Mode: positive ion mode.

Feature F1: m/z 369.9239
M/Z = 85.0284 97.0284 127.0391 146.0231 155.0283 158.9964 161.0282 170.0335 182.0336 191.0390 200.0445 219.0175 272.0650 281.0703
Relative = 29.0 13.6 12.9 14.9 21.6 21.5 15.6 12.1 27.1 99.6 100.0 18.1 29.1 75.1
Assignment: By mass alone: 127.0391 C6H7O3+, 97.0284 C5H5O2+, 85.0284 C4H5O2+. No formula scored well. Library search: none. Retention time: 0.2 min.

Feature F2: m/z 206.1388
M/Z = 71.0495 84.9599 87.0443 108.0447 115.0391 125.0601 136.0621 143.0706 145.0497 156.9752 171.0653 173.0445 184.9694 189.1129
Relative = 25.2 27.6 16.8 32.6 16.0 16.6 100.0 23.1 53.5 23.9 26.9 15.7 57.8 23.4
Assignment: Tentative composition C9H20NO4+. Retention time: 0.4 min.

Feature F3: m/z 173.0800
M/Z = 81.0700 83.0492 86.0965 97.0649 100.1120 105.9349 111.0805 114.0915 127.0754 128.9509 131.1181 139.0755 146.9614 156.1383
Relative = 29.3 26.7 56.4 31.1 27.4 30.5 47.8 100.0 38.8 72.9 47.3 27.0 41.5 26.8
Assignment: Losses from the precursor: CH2O2 to 127.0754. By mass alone: 139.0755 C8H11O2+, 127.0754 C7H11O2+, 111.0805 C7H11O+, 97.0649 C6H9O+, 83.0492 C5H7O+, 81.0700 C6H9+. No formula scored well. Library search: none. Retention time: 0.5 min.

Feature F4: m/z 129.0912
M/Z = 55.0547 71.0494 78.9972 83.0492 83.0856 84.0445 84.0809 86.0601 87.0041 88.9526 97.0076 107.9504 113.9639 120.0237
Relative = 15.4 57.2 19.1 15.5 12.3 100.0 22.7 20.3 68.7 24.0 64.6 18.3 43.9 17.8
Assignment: Losses from the precursor: CH2O2 to 83.0856, C2H6O to 83.0492. By mass alone: 86.0601 C4H8NO+, 84.0809 C5H10N+, 84.0445 C4H6NO+, 83.0856 C6H11+, 83.0492 C5H7O+, 71.0494 C4H7O+, 55.0547 C4H7+. Possible markers: 84.0809 (lysine or pipecolate immonium), 84.0445 (glutamate or glutamine fragment). No formula scored well. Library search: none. Retention time: 0.5 min.

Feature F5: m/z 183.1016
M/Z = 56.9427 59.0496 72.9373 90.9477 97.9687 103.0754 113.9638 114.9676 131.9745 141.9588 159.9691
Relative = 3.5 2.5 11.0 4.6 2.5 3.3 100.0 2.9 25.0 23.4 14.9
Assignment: Reads as inorganic or metal-containing ion. Retention time: 0.7 min.

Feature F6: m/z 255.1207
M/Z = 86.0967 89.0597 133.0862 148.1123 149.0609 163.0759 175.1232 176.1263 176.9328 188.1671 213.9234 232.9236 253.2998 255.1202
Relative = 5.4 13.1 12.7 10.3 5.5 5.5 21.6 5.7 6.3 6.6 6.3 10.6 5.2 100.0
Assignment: By mass alone: 148.1123 C10H14N+, 133.0862 C6H13O3+, 89.0597 C4H9O2+, 86.0967 C5H12N+. Possible markers: 133.0862 (polyethylene glycol unit), 89.0597 (polyethylene glycol unit), 86.0967 (leucine or isoleucine immonium). No formula scored well. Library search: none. Retention time: 0.8 min.

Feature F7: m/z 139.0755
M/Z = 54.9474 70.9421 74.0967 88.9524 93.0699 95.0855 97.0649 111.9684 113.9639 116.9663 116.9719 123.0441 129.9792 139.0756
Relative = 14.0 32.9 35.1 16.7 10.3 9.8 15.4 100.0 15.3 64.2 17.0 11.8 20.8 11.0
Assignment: Ion formula C8H11O2+; adduct and structure open. A better scan would help confirm this. Some main peaks are unassigned, so the spectrum may be mixed. Retention time: 1.0 min.

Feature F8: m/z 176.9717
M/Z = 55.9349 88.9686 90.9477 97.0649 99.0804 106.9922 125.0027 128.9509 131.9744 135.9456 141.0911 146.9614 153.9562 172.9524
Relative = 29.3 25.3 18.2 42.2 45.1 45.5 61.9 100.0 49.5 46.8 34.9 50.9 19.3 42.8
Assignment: Reads as inorganic or metal-containing ion. Retention time: 1.1 min.

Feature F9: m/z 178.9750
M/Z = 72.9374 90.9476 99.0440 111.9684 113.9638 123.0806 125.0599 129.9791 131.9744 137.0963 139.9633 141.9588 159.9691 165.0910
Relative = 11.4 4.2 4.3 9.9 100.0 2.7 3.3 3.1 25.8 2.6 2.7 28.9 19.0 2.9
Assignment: Reads as inorganic or metal-containing ion. Retention time: 1.5 min.

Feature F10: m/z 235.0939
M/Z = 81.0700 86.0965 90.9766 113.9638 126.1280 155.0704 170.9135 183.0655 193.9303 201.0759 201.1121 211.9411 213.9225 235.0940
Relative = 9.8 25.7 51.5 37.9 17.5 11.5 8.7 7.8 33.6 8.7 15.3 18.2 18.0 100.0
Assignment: By mass alone: 155.0704 C8H11O3+, 86.0965 C5H12N+, 81.0700 C6H9+. Possible markers: 86.0965 (leucine or isoleucine immonium). No formula scored well. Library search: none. Retention time: 2.0 min.

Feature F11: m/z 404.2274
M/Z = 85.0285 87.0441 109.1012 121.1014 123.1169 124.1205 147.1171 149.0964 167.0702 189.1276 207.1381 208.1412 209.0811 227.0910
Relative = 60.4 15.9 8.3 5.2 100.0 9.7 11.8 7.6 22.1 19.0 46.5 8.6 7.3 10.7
annotation = [C4H5O2+] [C4H7O2+] [C8H13+] [C9H13+] [C9H15+] - [C11H15+] [C10H13O+] [C9H11O3+] [C13H17O+] [C13H19O2+ (C6H15NO6 lost)] - [C11H13O4+ (C8H21NO4 lost)] [C11H15O5+ (C8H19NO3 lost)]
Assignment: Tentatively CC(=O)C=C(O)C1=C(C)CC(OC2OC(CO)C(O)C(O)C2O)CC1(C)C or a related isomer (C19H30O8, [M+NH4]+). Class: Prenol lipids. Retention time: 2.3 min.
Possible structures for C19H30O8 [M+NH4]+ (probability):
CC(=O)C=C(O)C1=C(C)CC(OC2OC(CO)C(O)C(O)C2O)CC1(C)C: 0.30
CC(=O)C=CC12OC1(C)CC(OC1OC(CO)C(O)C(O)C1O)CC2(C)C: 0.05
Citroside A, CC(=O)C=C=C1C(C)(C)CC(O)CC1(C)OC1OC(CO)C(O)C(O)C1O: 0.04
something else: 0.61

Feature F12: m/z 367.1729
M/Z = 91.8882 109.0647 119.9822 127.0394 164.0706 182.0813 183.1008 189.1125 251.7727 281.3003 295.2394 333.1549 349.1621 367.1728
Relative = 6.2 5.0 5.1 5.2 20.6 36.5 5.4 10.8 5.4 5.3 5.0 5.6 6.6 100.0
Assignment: Losses from the precursor: H2O to 349.1621. By mass alone: 127.0394 C6H7O3+, 109.0647 C7H9O+. No formula scored well. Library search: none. Retention time: 2.7 min.

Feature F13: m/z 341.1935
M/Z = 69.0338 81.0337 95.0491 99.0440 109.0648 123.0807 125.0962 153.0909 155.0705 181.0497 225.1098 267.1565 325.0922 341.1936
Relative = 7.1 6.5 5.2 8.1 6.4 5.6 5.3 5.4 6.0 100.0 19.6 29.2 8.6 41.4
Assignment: By mass alone: 125.0962 C8H13O+, 123.0807 C8H11O+, 109.0648 C7H9O+, 99.0440 C5H7O2+, 95.0491 C6H7O+, 81.0337 C5H5O+, 69.0338 C4H5O+. Ranked ion formulas (unconfirmed): C16H30NaO6+ (score 0.09, explains 88%). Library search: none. Retention time: 2.8 min.

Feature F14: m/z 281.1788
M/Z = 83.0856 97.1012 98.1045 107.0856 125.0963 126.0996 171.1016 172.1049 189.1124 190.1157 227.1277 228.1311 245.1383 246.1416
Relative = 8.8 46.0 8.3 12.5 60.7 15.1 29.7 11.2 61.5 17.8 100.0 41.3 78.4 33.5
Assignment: Likely formula C12H22O6 ([M+NH4]+, ion C12H26NO6+). The selected precursor is its M+1 isotope peak. Retention time: 2.9 min.

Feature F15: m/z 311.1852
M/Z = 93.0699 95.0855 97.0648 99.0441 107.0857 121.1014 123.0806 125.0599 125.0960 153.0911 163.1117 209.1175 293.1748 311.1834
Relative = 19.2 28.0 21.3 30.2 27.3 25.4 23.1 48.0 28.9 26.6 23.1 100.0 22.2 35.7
annotation = [C7H9+] [C7H11+] [C6H9O+] [C5H7O2+] [C8H11+] [C9H13+ (C8H14O5 lost)] [C8H11O+ (C9H16O4 lost)] [C7H9O2+ (C10H18O3 lost)] [C8H13O+ (C9H14O4 lost)] [C9H13O2+ (C8H14O3 lost)] [C11H15O+ (C6H12O4 lost)] [C12H17O3+ (C5H10O2 lost)] [C17H25O4+ (H2O lost)] [precursor]
Assignment: Tentative composition C17H27O5+. A better scan would help confirm this. Retention time: 3.1 min.

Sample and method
Sample origin: Homo sapiens
MS platform: Q Exactive
Sample: method: positive mode, Q Exactive; clinical group: schizophrenia; material: stool
Data set: Schizophrenia and aging study
